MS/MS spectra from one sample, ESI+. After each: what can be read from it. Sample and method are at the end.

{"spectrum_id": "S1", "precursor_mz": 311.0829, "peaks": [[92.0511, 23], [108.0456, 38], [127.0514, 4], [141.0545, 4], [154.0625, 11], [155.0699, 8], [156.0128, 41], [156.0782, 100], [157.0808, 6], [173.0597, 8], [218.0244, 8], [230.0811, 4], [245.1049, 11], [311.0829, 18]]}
[M+H]+ of C12H14N4O4S, probably Sulfadimethoxine, COc1cc(NS(=O)(=O)c2ccc(N)cc2)nc(OC)n1. Class: Benzene and substituted derivatives. (p = 0.79). Eluted at 3.9 min.
Structure candidates for C12H14N4O4S [M+H]+, most likely first: 79% Sulfadimethoxine, COc1cc(NS(=O)(=O)c2ccc(N)cc2)nc(OC)n1; 9% sulphamoprine, COc1cc(OC)nc(NS(=O)(=O)c2ccc(N)cc2)n1; 5% Sulfadoxine, COc1ncnc(NS(=O)(=O)c2ccc(N)cc2)c1OC; 7% something else
Annotated peaks: m/z 92.0511 C6H6N+ (*c1ccc(N)cc1); m/z 108.0456 C6H6NO+; m/z 154.0625 C6H8N3O2+ (*Nc1cc(OC)nc(OC)n1); m/z 156.0128 C6H6NO2S+ (*S(=O)(=O)c1ccc(N)cc1); m/z 156.0782 C6H10N3O2+ (*Nc1cc(OC)nc(OC)n1); m/z 218.0244 C6H8N3O4S+ (*S(=O)(=O)Nc1cc(OC)nc(OC)n1); m/z 245.1049 C12H13N4O2+ (H2O2S lost); m/z 311.0829 C12H15N4O4S+ (precursor)

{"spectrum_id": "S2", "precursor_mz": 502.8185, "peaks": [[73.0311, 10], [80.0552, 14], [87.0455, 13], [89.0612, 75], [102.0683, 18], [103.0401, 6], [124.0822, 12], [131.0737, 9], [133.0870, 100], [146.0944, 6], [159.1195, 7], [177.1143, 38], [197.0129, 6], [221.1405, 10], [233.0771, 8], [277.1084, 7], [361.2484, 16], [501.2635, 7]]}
Low-mass fragments fit 89.0612 C4H9O2+, 87.0455 C4H7O2+. Often a marker: 89.0612 (polyethylene glycol unit); isomers are possible. No formula scored well. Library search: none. Eluted at 3.9 min.

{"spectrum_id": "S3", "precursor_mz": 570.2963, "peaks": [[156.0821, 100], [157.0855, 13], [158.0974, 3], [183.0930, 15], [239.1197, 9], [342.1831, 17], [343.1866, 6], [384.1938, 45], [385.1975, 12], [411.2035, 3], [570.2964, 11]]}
Tentative composition C29H40N5O7+. (p = 0.60). Eluted at 4.1 min.
Annotated peaks: m/z 156.0821 C11H10N+; m/z 183.0930 C12H11N2+; m/z 239.1197 C15H15N2O+; m/z 342.1831 C19H24N3O3+; m/z 384.1938 C21H26N3O4+ (C8H14N2O3 lost); m/z 570.2964 C29H40N5O7+ (precursor)

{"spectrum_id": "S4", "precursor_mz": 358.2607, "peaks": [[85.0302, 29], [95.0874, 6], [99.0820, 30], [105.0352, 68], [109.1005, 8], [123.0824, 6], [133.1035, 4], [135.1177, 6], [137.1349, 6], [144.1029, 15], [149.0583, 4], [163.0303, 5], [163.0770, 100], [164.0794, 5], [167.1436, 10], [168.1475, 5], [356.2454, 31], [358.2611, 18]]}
C19H36NO5+; most likely C19H35NO5 as [M+H]+. No structure assigned. This scan alone may not settle the call. (p = 0.74). Eluted at 4.1 min.
Annotated peaks: m/z 85.0302 C4H5O2+; m/z 95.0874 C7H11+; m/z 99.0820 C6H11O+; m/z 105.0352 C7H5O+; m/z 109.1005 C8H13+; m/z 123.0824 C8H11O+; m/z 135.1177 C10H15+; m/z 144.1029 C7H14NO2+; m/z 163.0770 C10H11O2+ (C9H25NO3 lost); m/z 167.1436 C11H19O+ (C8H17NO4 lost); m/z 358.2611 C19H36NO5+ (precursor)

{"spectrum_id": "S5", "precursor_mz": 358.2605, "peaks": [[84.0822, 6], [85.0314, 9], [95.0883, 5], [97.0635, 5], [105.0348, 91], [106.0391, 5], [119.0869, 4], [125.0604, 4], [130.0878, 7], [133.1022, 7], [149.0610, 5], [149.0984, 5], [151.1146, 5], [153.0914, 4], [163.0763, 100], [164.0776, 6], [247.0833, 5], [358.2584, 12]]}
Ion formula C19H36NO5+; adduct and structure open. This scan alone may not settle the call. (p = 0.97). Eluted at 4.2 min.
Annotated peaks: m/z 84.0822 C5H10N+; m/z 105.0348 C7H5O+; m/z 119.0869 C9H11+; m/z 125.0604 C7H9O2+; m/z 130.0878 C6H12NO2+; m/z 133.1022 C10H13+; m/z 149.0610 C9H9O2+; m/z 163.0763 C10H11O2+ (C9H25NO3 lost); m/z 358.2584 C19H36NO5+ (precursor)

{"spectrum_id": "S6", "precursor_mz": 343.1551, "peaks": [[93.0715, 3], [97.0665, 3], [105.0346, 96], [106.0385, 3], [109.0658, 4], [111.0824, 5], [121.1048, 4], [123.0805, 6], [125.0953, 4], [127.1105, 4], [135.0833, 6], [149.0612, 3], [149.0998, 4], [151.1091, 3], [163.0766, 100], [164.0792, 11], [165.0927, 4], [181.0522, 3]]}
C20H23O5+; most likely C20H22O5 as [M+H]+. No structure assigned. (p = 0.80). Eluted at 4.3 min.
Structure candidates for C20H22O5 [M+H]+, most likely first: 30% Di(propylene glycol) dibenzoate, CC(COCC(C)OC(=O)c1ccccc1)OC(=O)c1ccccc1; 16% 2-(2-benzoyloxypropoxy)propyl benzoate, CC(COC(=O)c1ccccc1)OCC(C)OC(=O)c1ccccc1; 12% 3-(3-benzoyloxypropoxy)propyl benzoate, O=C(OCCCOCCCOC(=O)c1ccccc1)c1ccccc1; 8% 2-(1-benzoyloxypropan-2-yloxy)propyl benzoate, CC(COC(=O)c1ccccc1)OC(C)COC(=O)c1ccccc1; 34% something else
Annotated peaks: m/z 105.0346 C7H5O+; m/z 111.0824 C7H11O+; m/z 123.0805 C8H11O+; m/z 125.0953 C8H13O+; m/z 163.0766 C10H11O2+ (C10H12O3 lost); m/z 165.0927 C10H13O2+ (C10H10O3 lost)

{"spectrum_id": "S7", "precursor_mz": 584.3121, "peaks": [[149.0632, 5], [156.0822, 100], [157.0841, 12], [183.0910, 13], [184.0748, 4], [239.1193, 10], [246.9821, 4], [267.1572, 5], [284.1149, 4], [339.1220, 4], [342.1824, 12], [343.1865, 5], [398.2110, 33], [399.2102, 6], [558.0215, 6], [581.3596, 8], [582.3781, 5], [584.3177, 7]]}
[M+K]+ of C30H47N3O6; a weak lead is His-CA, CC(CCC(=O)NC(Cc1cnc[nH]1)C(=O)O)C1CCC2C3C(O)CC4CC(O)CCC4(C)C3CC(O)C12C or something close to it. Another ion of the same compound would help confirm this. (p = 0.55). Eluted at 4.3 min.
Annotated peaks: m/z 156.0822 C11H10N+; m/z 184.0748 C7H15KNO2+; m/z 267.1572 C10H23N2O6+; m/z 339.1220 C15H24KO6+; m/z 399.2102 C21H32KN2O3+ (C9H15NO3 lost); m/z 584.3177 C30H47KN3O6+ (precursor)

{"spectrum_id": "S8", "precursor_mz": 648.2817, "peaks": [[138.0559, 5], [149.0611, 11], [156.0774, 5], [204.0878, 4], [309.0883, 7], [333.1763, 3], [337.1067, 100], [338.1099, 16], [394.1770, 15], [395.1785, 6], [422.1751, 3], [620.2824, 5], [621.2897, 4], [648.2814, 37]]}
Formula candidates: C36H42NO10+, score 0.19. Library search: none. Eluted at 4.4 min.

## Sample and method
Organism: Homo sapiens
Instrument: maXis
Preparation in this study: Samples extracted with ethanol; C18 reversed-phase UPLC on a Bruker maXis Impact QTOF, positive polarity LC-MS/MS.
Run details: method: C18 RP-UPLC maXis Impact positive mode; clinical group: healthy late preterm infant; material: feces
